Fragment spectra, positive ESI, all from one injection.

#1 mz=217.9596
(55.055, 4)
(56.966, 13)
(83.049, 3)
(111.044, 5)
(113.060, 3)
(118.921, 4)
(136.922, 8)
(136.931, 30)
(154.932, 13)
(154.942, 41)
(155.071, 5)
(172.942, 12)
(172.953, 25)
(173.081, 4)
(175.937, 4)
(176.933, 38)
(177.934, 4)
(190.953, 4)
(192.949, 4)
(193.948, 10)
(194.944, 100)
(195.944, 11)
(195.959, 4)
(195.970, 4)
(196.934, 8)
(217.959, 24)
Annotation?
Reads as inorganic or metal-containing ion. Estimated probability 0.80. Retention 1.4 min.

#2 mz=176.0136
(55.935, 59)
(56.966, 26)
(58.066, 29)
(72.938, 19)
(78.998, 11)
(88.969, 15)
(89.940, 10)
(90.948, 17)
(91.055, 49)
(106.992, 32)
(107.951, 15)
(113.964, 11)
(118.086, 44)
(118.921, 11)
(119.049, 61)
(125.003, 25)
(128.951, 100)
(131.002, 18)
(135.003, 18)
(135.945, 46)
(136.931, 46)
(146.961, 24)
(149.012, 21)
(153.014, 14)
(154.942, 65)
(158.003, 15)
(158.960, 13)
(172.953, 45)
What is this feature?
Reads as inorganic or metal-containing ion. Estimated probability 0.80. Retention 1.4 min.

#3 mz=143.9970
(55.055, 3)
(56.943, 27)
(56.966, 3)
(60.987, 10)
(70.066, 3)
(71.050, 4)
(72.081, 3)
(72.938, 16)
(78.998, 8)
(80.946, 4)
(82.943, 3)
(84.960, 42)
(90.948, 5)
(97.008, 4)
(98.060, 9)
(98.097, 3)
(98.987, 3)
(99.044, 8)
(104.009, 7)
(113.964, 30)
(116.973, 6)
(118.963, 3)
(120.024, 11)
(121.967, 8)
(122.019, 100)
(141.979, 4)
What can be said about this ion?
Reads as inorganic or metal-containing ion. A better scan would help confirm this. Estimated probability 0.78. Retention 1.4 min.

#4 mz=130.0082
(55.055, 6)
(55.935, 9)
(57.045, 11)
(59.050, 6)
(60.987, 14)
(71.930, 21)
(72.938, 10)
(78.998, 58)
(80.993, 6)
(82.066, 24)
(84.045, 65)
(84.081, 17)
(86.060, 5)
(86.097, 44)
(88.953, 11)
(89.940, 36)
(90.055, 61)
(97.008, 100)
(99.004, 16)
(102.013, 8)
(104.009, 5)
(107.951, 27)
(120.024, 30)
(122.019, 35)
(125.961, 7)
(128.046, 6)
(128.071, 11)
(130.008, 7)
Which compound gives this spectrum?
No confident formula. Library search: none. Retention 1.4 min.

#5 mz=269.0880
(55.055, 10) <C4H7+>
(57.071, 12) <C4H9+>
(67.055, 15) <C5H7+>
(69.071, 14) <C5H9+>
(71.050, 4)
(71.086, 9)
(79.055, 6) <C6H7+ (C4H6N4O5 lost)>
(81.070, 18) <C6H9+ (C4H4N4O5 lost)>
(83.086, 7) <C6H11+ (C4H2N4O5 lost)>
(84.960, 5)
(93.070, 6) <C7H9+ (C3H4N4O5 lost)>
(95.086, 19) <C7H11+ (C3H2N4O5 lost)>
(97.065, 7) <C6H9O+ (C4H4N4O4 lost)>
(97.101, 6) <C7H13+ (C3N4O5 lost)>
(105.070, 4)
(107.086, 5) <C8H11+ (C2H2N4O5 lost)>
(109.102, 8) <C8H13+ (C2N4O5 lost)>
(110.035, 4) <C4H4N3O+ (C6H9NO4 lost)>
(121.101, 4)
(136.062, 14)
(137.046, 100) <C5H5N4O+ (C5H8O4 lost)>
(138.049, 4)
(153.041, 17) <C5H5N4O2+ (C5H8O3 lost)>
(188.896, 4)
(216.891, 12)
(244.886, 14)
(251.200, 11)
Identity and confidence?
Tentatively Allopurinol riboside, OCC1OC(n2ncc3c(O)ncnc32)C(O)C1O (C10H12N4O5, [M+H]+). Estimated probability 0.59. Retention 1.4 min.
Chance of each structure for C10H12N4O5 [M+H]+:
Allopurinol riboside, OCC1OC(n2ncc3c(O)ncnc32)C(O)C1O (59%)
Inosine, O=c1nc[nH]c2c1ncn2C1OC(CO)C(O)C1O (30%)
none of these (11%)

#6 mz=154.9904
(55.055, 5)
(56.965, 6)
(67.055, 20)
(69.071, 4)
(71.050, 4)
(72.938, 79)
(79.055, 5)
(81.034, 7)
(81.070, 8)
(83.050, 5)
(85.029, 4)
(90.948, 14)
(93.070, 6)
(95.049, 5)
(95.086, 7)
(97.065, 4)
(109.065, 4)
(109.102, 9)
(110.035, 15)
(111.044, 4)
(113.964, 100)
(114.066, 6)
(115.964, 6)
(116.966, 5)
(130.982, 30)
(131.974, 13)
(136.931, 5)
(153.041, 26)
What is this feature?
Reads as iron adduct ion (FeC4H7N2O+). A better scan would help confirm this. Estimated probability 0.92. Retention 1.4 min.

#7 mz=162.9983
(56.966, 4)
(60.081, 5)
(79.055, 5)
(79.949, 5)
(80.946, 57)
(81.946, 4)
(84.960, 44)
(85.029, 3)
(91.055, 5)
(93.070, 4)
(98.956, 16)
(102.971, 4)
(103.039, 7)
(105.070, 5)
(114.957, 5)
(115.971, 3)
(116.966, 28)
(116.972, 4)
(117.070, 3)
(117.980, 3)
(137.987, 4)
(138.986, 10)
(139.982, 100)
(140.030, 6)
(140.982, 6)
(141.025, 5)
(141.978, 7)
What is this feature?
Reads as inorganic or metal-containing ion. Estimated probability 0.80. Retention 1.4 min.

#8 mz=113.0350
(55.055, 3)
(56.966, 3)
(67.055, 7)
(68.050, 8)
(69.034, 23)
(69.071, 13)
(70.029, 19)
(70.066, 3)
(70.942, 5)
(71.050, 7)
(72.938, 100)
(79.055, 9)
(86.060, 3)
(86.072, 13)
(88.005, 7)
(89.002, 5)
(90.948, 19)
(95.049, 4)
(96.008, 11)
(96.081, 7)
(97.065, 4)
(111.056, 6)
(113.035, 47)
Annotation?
The ion is C4H5N2O2+. A better scan would help confirm this. Retention 1.4 min.

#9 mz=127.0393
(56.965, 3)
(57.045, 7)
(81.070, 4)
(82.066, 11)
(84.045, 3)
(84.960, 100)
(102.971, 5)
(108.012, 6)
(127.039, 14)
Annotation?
By mass alone: 57.045 C2H5N2+. No confident formula. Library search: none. Retention 1.4 min.

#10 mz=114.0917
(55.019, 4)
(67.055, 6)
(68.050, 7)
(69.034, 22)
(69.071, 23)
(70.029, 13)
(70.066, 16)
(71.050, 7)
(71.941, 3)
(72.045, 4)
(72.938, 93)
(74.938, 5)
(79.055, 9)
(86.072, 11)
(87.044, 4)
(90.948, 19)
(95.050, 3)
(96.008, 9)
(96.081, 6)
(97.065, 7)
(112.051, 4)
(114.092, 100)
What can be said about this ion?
Likely formula C6H11NO ([M+H]+, ion C6H12NO+). Retention 1.4 min.

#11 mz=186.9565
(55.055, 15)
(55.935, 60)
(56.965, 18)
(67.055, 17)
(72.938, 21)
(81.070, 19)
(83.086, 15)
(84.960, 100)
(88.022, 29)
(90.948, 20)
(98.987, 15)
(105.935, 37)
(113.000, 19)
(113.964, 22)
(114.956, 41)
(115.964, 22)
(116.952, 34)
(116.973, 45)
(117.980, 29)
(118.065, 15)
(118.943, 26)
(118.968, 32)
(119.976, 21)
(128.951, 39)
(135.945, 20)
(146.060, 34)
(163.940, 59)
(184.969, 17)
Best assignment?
Reads as inorganic or metal-containing ion. Estimated probability 0.80. Retention 1.4 min.

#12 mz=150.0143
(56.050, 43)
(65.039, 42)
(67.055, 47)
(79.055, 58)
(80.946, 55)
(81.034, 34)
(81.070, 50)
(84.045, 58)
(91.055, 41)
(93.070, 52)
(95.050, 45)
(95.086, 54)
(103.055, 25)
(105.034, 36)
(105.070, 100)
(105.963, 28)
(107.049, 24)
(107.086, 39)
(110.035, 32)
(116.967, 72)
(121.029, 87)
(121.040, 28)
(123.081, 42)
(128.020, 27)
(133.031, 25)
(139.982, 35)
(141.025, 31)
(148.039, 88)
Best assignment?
No confident formula. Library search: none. Retention 1.4 min.

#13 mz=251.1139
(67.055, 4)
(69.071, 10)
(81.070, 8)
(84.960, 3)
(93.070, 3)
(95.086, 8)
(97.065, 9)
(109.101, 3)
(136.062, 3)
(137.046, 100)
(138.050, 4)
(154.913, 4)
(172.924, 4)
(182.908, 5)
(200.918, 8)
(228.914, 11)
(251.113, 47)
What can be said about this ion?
Ranked ion formulas (unconfirmed): C11H15N4O3+ (score 0.90, explains 62%). Top candidate: [M+H]+ of C11H14N4O3. Under C11H15N4O3+: fragment formulas: 137.046 C5H5N4O+, 97.065 C6H9O+, 95.086 C7H11+, 81.070 C6H9+, 69.071 C5H9+, 67.055 C5H7+. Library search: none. Retention 1.4 min.

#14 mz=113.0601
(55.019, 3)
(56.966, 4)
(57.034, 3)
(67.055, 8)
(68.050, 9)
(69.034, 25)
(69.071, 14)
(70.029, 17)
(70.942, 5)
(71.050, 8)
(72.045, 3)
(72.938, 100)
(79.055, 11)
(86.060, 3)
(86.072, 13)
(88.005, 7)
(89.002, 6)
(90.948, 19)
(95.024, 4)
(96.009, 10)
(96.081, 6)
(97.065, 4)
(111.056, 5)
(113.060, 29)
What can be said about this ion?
The ion is C6H9O2+. May be an in-source fragment. Retention 1.4 min.

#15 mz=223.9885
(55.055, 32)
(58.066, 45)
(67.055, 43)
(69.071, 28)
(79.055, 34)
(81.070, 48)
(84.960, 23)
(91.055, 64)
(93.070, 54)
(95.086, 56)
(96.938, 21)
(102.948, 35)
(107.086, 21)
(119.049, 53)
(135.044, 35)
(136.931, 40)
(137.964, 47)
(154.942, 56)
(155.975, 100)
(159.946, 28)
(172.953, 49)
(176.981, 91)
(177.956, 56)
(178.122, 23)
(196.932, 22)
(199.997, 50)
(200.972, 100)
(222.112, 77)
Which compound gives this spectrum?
Reads as inorganic or metal-containing ion. A better scan would help confirm this. Estimated probability 0.78. Retention 1.4 min.

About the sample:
Mass spectrometer: Q Exactive
Sample: method: C8 column, positive mode, Q Exactive; run type: pooled QC
Project: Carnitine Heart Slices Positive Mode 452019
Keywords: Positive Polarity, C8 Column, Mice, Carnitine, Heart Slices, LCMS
